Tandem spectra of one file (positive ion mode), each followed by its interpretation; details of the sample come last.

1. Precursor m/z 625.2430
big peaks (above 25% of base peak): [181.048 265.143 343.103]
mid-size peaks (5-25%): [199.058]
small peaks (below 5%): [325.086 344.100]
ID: Tentatively COc1cc(C(=O)OCC2OC(OC3CC4(C)COC(C)(C3)C4(O)C=CC(C)=CC(=O)O)C(O)C(O)C2O)cc(OC)c1O or a related isomer (C30H40O14, [M+H]+). Elutes at 3.3 min.
Possible structures for C30H40O14 [M+H]+ (probability): COc1cc(C(=O)OCC2OC(OC3CC4(C)COC(C)(C3)C4(O)C=CC(C)=CC(=O)O)C(O)C(O)C2O)cc(OC)c1O: 0.59; not listed: 0.41
Assigned peaks: m/z 181.048 C9H9O4+; m/z 199.058 C9H11O5+; m/z 265.143 C15H21O4+; m/z 325.086 C22H13O3+; m/z 343.103 C15H19O9+

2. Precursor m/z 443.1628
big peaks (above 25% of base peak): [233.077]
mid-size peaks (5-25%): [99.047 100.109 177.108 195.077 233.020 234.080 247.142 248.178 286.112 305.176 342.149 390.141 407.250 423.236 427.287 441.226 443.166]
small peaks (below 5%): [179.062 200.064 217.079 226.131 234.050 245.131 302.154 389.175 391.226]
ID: [2M+Na]+ of C11H14O4; best candidate, uncertain: 2-(2-Hydroxyethoxy)ethyl benzoate, O=C(OCCOCCO)c1ccccc1. Likely class: Benzene and substituted derivatives. Another ion of the same compound would help confirm this. Elutes at 3.8 min.
Assigned peaks: m/z 195.077 C12H12NaO+; m/z 233.077 C11H14NaO4+; m/z 305.176 C18H25O4+; m/z 443.166 precursor

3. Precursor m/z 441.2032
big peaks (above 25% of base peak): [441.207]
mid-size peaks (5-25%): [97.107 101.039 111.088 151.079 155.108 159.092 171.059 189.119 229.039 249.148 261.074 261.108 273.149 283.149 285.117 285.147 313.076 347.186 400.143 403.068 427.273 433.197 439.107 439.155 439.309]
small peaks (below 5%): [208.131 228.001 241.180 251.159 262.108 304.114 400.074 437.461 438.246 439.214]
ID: Tentative composition C20H34NaO9+. Another ion of the same compound would help confirm this. Elutes at 4.1 min.

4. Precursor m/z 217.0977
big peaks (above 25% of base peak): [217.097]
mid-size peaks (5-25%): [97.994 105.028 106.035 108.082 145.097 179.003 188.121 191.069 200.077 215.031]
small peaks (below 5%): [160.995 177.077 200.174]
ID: Tentative composition C12H13N2O2+. This scan alone may not settle the call. Elutes at 4.5 min.

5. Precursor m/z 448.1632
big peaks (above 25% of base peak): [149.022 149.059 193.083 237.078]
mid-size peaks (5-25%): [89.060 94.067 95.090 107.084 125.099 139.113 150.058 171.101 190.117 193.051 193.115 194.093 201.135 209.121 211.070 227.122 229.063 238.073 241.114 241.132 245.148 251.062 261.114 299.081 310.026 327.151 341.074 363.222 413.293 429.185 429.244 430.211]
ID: Small ions: 89.060 C4H9O2+. Elutes at 4.6 min.

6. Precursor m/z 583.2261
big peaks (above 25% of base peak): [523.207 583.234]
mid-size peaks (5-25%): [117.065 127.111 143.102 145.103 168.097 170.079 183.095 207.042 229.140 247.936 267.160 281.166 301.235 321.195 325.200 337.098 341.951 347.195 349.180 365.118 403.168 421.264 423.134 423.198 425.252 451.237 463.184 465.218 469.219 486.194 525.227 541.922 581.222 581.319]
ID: Precursor loses C2H4O2 to 523.207, C6H12O6 to 403.168. Elutes at 4.7 min.

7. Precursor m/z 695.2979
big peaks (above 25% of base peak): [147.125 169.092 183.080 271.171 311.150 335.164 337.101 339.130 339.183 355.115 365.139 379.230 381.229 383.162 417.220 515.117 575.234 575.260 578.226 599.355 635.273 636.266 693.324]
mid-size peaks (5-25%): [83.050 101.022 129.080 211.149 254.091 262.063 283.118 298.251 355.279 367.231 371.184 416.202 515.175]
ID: Tentative formulas, best first: C38H43N6O5S+ 0.51. If right, neutral C38H42N6O5S, [M+H]+. If C38H43N6O5S+: assigned ions: 636.266 C36H38N5O4S+, 599.355 C38H43N6O+, 578.226 C33H32N5O3S+, 515.117 C25H19N6O5S+, 147.125 C5H15N4O+, 83.050 C5H7O+. Elutes at 4.9 min.

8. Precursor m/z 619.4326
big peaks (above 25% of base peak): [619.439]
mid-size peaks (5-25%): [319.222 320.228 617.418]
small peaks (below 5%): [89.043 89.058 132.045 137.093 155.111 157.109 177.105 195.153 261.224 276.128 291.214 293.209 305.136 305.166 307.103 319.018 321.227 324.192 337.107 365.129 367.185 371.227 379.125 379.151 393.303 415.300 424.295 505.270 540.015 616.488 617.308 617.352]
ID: Tentative composition C31H64NaO10+. Another ion of the same compound would help confirm this. Elutes at 6.4 min.

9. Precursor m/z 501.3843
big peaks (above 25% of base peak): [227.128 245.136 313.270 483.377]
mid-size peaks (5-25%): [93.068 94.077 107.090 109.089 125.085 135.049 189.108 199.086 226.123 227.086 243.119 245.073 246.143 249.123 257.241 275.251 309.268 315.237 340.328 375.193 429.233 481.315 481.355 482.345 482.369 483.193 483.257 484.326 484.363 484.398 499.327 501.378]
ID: Precursor loses NH3 to 484.363, H2O to 483.377. Elutes at 7.8 min.

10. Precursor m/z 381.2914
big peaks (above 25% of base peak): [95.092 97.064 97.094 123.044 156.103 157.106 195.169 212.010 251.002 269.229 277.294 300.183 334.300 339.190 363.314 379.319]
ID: Tentative composition C21H42NaO4+. Another ion of the same compound would help confirm this. Elutes at 7.8 min.

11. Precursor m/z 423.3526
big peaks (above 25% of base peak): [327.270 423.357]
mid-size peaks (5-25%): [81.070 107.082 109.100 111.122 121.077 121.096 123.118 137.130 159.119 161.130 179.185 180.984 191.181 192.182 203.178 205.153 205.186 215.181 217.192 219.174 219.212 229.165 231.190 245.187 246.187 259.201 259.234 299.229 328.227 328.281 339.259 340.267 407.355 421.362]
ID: Small ions: 123.118 C9H15+. Elutes at 8.4 min.

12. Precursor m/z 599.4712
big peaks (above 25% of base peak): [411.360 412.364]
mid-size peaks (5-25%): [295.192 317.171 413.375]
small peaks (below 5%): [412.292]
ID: Tentative composition C38H63O5+. This scan alone may not settle the call. Elutes at 9.1 min.
Possible structures for C38H62O5 [M+H]+ (probability): CCC(CCC(C)C1CCC2C3C(=O)C=C4CC(OC(=O)CCCCCCCC(=O)O)CCC4(C)C3CCC12C)C(C)C (in silico): 0.10; not listed: 0.90
Assigned peaks: m/z 295.192 C17H27O4+; m/z 317.171 C19H25O4+; m/z 411.360 C29H47O+; m/z 413.375 C29H49O+

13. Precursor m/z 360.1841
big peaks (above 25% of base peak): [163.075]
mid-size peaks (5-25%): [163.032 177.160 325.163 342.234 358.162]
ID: Likely Di(propylene glycol) dibenzoate, CC(COCC(C)OC(=O)c1ccccc1)OC(=O)c1ccccc1 or a close isomer (C20H22O5, [M+NH4]+). This scan alone may not settle the call. Elutes at 9.8 min.
Possible structures for C20H22O5 [M+NH4]+ (probability): Di(propylene glycol) dibenzoate, CC(COCC(C)OC(=O)c1ccccc1)OC(=O)c1ccccc1: 0.42; 2-(2-benzoyloxypropoxy)propyl benzoate, CC(COC(=O)c1ccccc1)OCC(C)OC(=O)c1ccccc1: 0.17; 2-(1-benzoyloxypropan-2-yloxy)propyl benzoate, CC(COC(=O)c1ccccc1)OC(C)COC(=O)c1ccccc1: 0.09; 3-(3-benzoyloxypropoxy)propyl benzoate, O=C(OCCCOCCCOC(=O)c1ccccc1)c1ccccc1: 0.07; not listed: 0.25
Assigned peaks: m/z 163.075 C10H11O2+

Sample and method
Source given for the study: environmental samples
MS platform: maXis
Sample metadata: setting: temperate forest facility; method: reverse phase C18, positive ESI, maXis II; treatment: cadaver decomposition; material: soil swab near human cadaver
Project: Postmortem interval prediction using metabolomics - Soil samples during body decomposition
